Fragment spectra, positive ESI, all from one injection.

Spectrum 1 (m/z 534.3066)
80.050  406 (C5H6N+),
81.070  109 (C6H9+),
82.065  216 (C5H8N+),
95.049  103 (C6H7O+),
95.086  104 (C7H11+),
97.065  140 (C6H9O+),
107.086  128 (C8H11+),
109.065  98 (C7H9O+),
109.101  147 (C8H13+),
119.085  141 (C9H11+),
121.101  190,
123.080  113,
133.101  147,
135.080  92,
140.071  328 (C7H10NO2+),
145.101  95 (C11H13+),
147.117  91 (C11H15+),
149.096  105 (C10H13O+),
161.096  100 (C11H13O+),
165.091  109 (C10H13O2+),
175.113  91 (C12H15O+),
420.253  99 (C27H34NO3+),
438.264  212 (C27H36NO4+ loss of C2H8O4),
480.276  145,
498.286  720 (C29H40NO6+ loss of 2 H2O),
499.222  110,
516.296  1000 (C29H42NO7+ loss of H2O),
534.306  738 (precursor)
-> Likely formula C29H43NO8 ([M+H]+, ion C29H44NO8+). Retention time: 533 s.

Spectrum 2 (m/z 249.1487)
81.070  148 (C6H9+),
93.070  149 (C7H9+),
95.049  138 (C6H7O+),
95.086  129 (C7H11+),
105.070  181 (C8H9+),
107.086  194 (C8H11+),
119.085  247 (C9H11+),
121.101  160,
133.101  221,
135.080  131,
145.101  152 (C11H13+),
147.080  218 (C10H11O+),
147.117  214 (C11H15+),
157.101  144 (C12H13+ loss of C3H8O3),
161.060  241 (C10H9O2+ loss of C5H12O),
161.096  413 (C11H13O+ loss of C4H8O2),
161.132  133 (C12H17+ loss of C3H4O3),
165.091  273 (C10H13O2+ loss of C5H8O),
171.117  140 (C13H15+ loss of C2H6O3),
175.112  196 (C12H15O+ loss of C3H6O2),
185.133  137 (C14H17+ loss of CH2O2 + H2O),
189.127  313 (C13H17O+ loss of C2H4O2),
191.107  145 (C12H15O2+ loss of C3H6O),
203.143  211 (C14H19O+ loss of CH2O2),
231.103  146,
231.138  511 (C15H19O2+ loss of H2O),
231.174  765,
249.148  1000 (precursor)
-> Likely formula C15H20O3 ([M+H]+, ion C15H21O3+). Class: Prenol lipids. Retention time: 547 s.

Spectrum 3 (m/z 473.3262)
81.068  32,
93.068  31,
95.084  36,
107.083  31,
109.099  31,
119.083  33,
121.099  34,
123.115  38,
149.094  33,
175.112  35,
187.112  32,
201.127  37,
215.107  83 (C14H15O2+),
229.122  59 (C15H17O2+),
353.211  53,
371.222  1000 (C23H31O4+),
455.316  233 (C29H43O4+ loss of H2O),
473.328  157 (precursor)
-> Best ion formula, uncertain: C29H45O5+. Retention time: 554 s.

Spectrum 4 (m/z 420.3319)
81.070  70 (C6H9+),
83.086  167 (C6H11+),
89.060  253,
93.070  136 (C7H9+),
95.049  49 (C6H7O+),
95.086  149 (C7H11+),
105.070  57 (C8H9+),
107.086  269 (C8H11+),
109.101  135 (C8H13+),
119.085  102 (C9H11+),
121.101  290,
123.117  61 (C9H15+),
125.096  80 (C8H13O+),
133.086  122,
133.101  54,
135.117  1000 (C10H15+),
145.101  47 (C11H13+),
149.133  98 (C11H17+),
151.096  500 (C6H15O4+),
153.127  67 (C10H17O+),
159.117  47 (C12H15+),
190.109  91,
191.179  357 (C14H23+),
209.190  77 (C14H25O+),
253.217  66,
385.241  90,
403.205  68,
403.250  46
-> Likely formula C22H42O6 ([M+NH4]+, ion C22H46NO6+). Retention time: 586 s.

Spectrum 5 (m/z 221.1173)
81.070  87 (C6H9+),
93.070  61 (C7H9+),
95.085  102 (C7H11+),
105.070  100 (C8H9+),
107.085  78 (C8H11+),
109.065  306 (C7H9O+),
109.101  90 (C8H13+),
119.086  126 (C9H11+),
121.101  76,
123.080  61,
125.060  67 (C7H9O2+ loss of C6H8O),
133.101  131,
137.060  335 (C8H9O2+ loss of C5H8O),
147.080  66 (C10H11O+ loss of C3H6O2),
147.117  87 (C11H15+ loss of C2H2O3),
151.075  88 (C9H11O2+ loss of C4H6O),
151.112  98 (C10H15O+ loss of C3H2O2),
161.096  133 (C11H13O+ loss of C2H4O2),
161.132  101,
165.055  360 (C9H9O3+ loss of C4H8),
165.091  124 (C10H13O2+ loss of C3H4O),
175.112  108 (C12H15O+ loss of CH2O2),
175.148  86,
179.106  86 (C11H15O2+ loss of C2H2O),
193.122  228 (C12H17O2+ loss of CO),
193.159  66,
203.143  71,
221.117  1000 (precursor)
-> Composition C13H17O3+; not identified further. This scan alone may not settle the call. Retention time: 614 s.

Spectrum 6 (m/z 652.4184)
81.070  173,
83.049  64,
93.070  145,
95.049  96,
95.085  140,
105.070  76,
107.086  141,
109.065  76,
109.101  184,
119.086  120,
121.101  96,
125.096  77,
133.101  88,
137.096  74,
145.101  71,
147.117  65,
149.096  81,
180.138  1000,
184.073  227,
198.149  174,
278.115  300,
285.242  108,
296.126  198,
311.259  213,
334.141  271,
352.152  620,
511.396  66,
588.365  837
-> Ranked ion formulas (unconfirmed): C32H63NO10P+ 0.82. Assuming C32H63NO10P+: assigned ions: 588.365 C30H55NO8P+, 352.152 C14H27NO7P+, 334.141 C14H25NO6P+, 311.259 C19H35O3+, 296.126 C11H23NO6P+, 285.242 C17H33O3+, 278.115 C11H21NO5P+, 198.149 C11H20NO2+, 184.073 C5H15NO4P+, 180.138 C11H18NO+, 149.096 C10H13O+, 147.117 C11H15+, 145.101 C11H13+, 137.096 C9H13O+, 125.096 C8H13O+, 119.086 C9H11+, 109.101 C8H13+, 109.065 C7H9O+, 107.086 C8H11+, 105.070 C8H9+, 95.085 C7H11+, 95.049 C6H7O+, 93.070 C7H9+, 83.049 C5H7O+, 81.070 C6H9+. Retention time: 650 s.

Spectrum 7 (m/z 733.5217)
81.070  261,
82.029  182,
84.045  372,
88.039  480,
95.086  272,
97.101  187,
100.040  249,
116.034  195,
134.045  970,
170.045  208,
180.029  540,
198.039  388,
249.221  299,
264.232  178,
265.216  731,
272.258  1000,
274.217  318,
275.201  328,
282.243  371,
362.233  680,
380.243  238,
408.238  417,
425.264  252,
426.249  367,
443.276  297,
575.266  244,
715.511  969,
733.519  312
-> Precursor loses H2O to 715.511. Small ions: 170.045 C7H8NO4+, 116.034 C4H6NO3+, 100.040 C4H6NO2+, 97.101 C7H13+, 95.086 C7H11+, 88.039 C3H6NO2+, 84.045 C4H6NO+, 82.029 C4H4NO+, 81.070 C6H9+. Possible markers: 84.045 (glutamate or glutamine fragment). Retention time: 723 s.

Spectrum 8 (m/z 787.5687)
81.070  275 (C6H9+),
84.044  899 (C4H6NO+),
95.085  455 (C7H11+),
97.101  198 (C7H13+),
100.039  136 (C4H6NO2+),
102.055  354 (C4H8NO2+),
109.101  235 (C8H13+),
130.050  1000 (C5H8NO3+),
148.060  824 (C5H10NO4+),
166.050  743 (C8H8NO3+),
194.045  175 (C9H8NO4+),
212.055  140 (C9H10NO5+),
247.205  138 (C17H27O+),
249.221  201 (C17H29O+),
264.232  241 (C17H30NO+),
265.217  386 (C17H29O2+),
274.215  241,
275.201  346 (C18H27O2+),
282.243  265 (C17H32NO2+),
292.226  180 (C18H30NO2+),
293.211  140 (C18H29O3+),
310.237  234 (C18H32NO3+),
312.290  161 (C19H38NO2+),
422.254  395 (C23H36NO6+),
440.263  182 (C23H38NO7+),
457.290  227 (C23H41N2O7+),
769.554  614,
787.563  158 (precursor)
-> Best ion formula, uncertain: C42H79N2O11+. Retention time: 749 s.

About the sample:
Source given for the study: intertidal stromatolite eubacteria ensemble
Mass spectrometer: Q Exactive
Study design: Dissolved organic matter in water from an intertidal stromatolite barrage pool was profiled at ten flagged sites over two days. The data pair with extracts of stromatolite substrate cores from the same site. Site S9 is marine water.
Setting: stromatolite barrage pool
Site: S6
Extract: methanol (100%)
Material: pool water (dissolved organic matter)
Method: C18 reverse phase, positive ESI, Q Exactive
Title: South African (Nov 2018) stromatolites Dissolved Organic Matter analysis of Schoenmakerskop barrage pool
